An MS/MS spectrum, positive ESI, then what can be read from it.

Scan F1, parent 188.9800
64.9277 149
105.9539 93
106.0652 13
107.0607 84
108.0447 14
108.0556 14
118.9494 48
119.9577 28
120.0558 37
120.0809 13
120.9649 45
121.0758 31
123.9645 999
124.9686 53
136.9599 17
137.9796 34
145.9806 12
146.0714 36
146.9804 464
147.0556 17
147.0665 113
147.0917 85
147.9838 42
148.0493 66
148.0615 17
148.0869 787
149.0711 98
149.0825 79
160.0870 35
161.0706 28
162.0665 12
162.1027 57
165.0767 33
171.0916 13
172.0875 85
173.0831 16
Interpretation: Likely inorganic or metal-containing ion. Elutes at 701 s.

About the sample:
Acquired on: Q Exactive
Run type: blank
Method: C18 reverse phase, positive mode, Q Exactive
Project: ONR Primary - plasma
Tags: sleep, GNPS, plasma, metabolomics
Repository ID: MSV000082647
